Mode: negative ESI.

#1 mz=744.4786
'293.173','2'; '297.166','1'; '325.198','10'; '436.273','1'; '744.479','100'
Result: Tentatively CCCCCCCCCCCCCCC=COCC(COP(=O)(O)OCCN)OC(=O)CC=CCC1C(O)CC(O)C1C=CC(O)CCCCC or a related isomer (C39H72NO10P, [M-H]-). RT 2.4 min. Collision energy 30.
Structure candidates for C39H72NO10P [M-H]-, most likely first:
  CCCCCCCCCCCCCCC=COCC(COP(=O)(O)OCCN)OC(=O)CC=CCC1C(O)CC(O)C1C=CC(O)CCCCC (0.40)
  CCCCCCCCCCCCCCC=COC(COC(=O)CC=CCC1C(O)CC(O)C1C=CC(O)CCCCC)COP(=O)(O)OCCN (0.37)
  other (0.23)
Peak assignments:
  m/z 744.479 C39H71NO10P- (precursor)
  m/z 436.273 C24H38NO6-
  m/z 297.166 C23H21-
  m/z 293.173 C17H25O4-

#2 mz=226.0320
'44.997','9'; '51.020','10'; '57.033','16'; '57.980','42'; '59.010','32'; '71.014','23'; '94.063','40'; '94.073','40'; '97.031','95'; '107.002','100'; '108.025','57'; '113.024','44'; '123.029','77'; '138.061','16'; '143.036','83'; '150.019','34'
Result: By mass alone: 97.031 C5H5O2-, 71.014 C3H3O2-, 57.033 C3H5O-. RT 2.5 min. Collision energy 30.

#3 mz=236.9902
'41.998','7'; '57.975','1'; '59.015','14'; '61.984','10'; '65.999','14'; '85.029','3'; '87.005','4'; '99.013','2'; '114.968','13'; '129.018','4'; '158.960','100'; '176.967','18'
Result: Reads as inorganic or metal-containing ion. RT 2.4 min. Collision energy 30.

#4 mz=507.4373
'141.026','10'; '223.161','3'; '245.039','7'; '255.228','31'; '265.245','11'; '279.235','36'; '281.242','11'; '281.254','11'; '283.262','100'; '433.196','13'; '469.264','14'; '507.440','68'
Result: Best ion formula, uncertain: C32H59O4-. This scan alone may not settle the call. The spectrum may be mixed. RT 2.4 min. Collision energy 30.
Structure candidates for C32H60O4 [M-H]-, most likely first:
  8-octadecanoyloxytetradec-9-enoic acid, CCCCC=CC(CCCCCCC(=O)O)OC(=O)CCCCCCCCCCCCCCCCC (0.19)
  other (0.81)
Peak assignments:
  m/z 507.440 C32H59O4- (precursor)
  m/z 283.262 C18H35O2-
  m/z 279.235 C18H31O2-

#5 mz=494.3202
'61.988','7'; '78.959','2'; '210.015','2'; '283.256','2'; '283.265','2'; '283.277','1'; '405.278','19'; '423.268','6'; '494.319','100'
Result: Tentative formulas, best first: C24H49NO7P- 0.55. If C24H49NO7P-: fragment formulas: 423.268 C24H40O4P-, 405.278 C21H42O5P-, 283.265 C18H35O2-, 210.015 C5H9NO6P-, 78.959 O3P-. RT 2.4 min. Collision energy 30.

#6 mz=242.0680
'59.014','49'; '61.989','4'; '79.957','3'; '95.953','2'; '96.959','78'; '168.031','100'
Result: Best ion formula, uncertain: C7H16NO6S-. Another ion of the same compound would help confirm this. RT 2.4 min. Collision energy 30.
Peak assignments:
  m/z 96.959 HO4S- loss of C7H15NO2
  m/z 59.014 C2H3O2- loss of C5H13NO4S

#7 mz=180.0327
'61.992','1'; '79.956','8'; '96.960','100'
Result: Best ion formula, uncertain: C5H10NO4S-. This scan alone may not settle the call. RT 2.4 min. Collision energy 30.
Peak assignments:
  m/z 96.960 HO4S- loss of C5H9N

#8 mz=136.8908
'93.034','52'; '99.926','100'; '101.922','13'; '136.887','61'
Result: Reads as inorganic or metal-containing ion. RT 2.5 min. Collision energy 30.

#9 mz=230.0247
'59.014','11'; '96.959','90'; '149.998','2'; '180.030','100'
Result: Best ion formula, uncertain: C6H13ClNO4S-. Another ion of the same compound would help confirm this. RT 2.5 min. Collision energy 30.
Peak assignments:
  m/z 96.959 HO4S- loss of C6H12ClN
  m/z 59.014 C2H3O2- loss of C4H10ClNO2S

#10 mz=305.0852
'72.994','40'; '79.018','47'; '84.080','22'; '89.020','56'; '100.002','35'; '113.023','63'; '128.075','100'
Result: Best ion formula, uncertain: C12H17O9-. This scan alone may not settle the call. Some main peaks are unassigned, so the spectrum may be mixed. RT 2.4 min. Collision energy 30.

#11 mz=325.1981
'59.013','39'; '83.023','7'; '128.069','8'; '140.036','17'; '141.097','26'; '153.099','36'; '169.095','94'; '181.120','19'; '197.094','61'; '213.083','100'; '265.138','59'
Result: Best ion formula, uncertain: C18H29O5-. This scan alone may not settle the call. Some main peaks are unassigned, so the spectrum may be mixed. RT 2.5 min. Collision energy 30.

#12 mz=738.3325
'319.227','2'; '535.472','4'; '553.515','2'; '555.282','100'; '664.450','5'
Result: Tentative formulas, best first: C36H52NO15- 0.21. RT 2.4 min. Collision energy 30.

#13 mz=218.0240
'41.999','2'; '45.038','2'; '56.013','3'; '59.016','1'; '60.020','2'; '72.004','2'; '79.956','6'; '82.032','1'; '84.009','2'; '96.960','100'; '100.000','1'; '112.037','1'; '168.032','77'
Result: Best ion formula, uncertain: C5H13ClNO4S-. Another ion of the same compound would help confirm this. The spectrum may be mixed. RT 2.5 min. Collision energy 30.
Peak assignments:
  m/z 168.032 C4H10NO4S- loss of CH3Cl
  m/z 96.960 HO4S- loss of C5H12ClN

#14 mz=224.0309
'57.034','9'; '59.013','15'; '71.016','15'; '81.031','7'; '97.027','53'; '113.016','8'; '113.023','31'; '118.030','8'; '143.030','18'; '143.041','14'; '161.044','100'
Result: Best ion formula, uncertain: C7H11ClNO5-. RT 2.5 min. Collision energy 30.
Structure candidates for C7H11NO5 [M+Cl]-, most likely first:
  N#CC1(O)CC(O)C(O)C(O)C1O (in silico) (0.16)
  other (0.84)
Peak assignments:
  m/z 161.044 C6H9O5- loss of CH2ClN
  m/z 118.030 C7H4NO- loss of H7ClO4
  m/z 113.023 C5H5O3- loss of C2H6ClNO2
  m/z 113.016 C6H6Cl- loss of CH5NO5
  m/z 59.013 C2H3O2- loss of C5H8ClNO3
  m/z 57.034 C3H5O- loss of C4H6ClNO4

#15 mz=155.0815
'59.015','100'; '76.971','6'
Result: The ion is C7H11N2O2-. RT 2.4 min. Collision energy 30.
Peak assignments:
  m/z 59.015 C2H3O2- loss of C5H8N2

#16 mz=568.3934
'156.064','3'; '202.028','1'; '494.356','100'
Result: C28H59NO8P-; most likely C26H56NO6P as [M+CH3COO]-. No structure assigned. Class: Glycerophospholipids. This scan alone may not settle the call. RT 2.4 min. Collision energy 30.
Peak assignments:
  m/z 494.356 C25H53NO6P- loss of C3H6O2

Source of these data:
Instrument: ABI Sciex 6600 TripleTOF
Preparation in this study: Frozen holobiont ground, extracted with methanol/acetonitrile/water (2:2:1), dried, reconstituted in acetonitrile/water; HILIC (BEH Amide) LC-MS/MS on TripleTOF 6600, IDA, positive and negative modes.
Run type: pooled QC
Method: HILIC, negative mode
Run details: sample source: holobiont; chromatography: HILIC; ACQUITY UPLC BEH Amide (100 x 2.1mm,1.7um); material: Holobiont
Study: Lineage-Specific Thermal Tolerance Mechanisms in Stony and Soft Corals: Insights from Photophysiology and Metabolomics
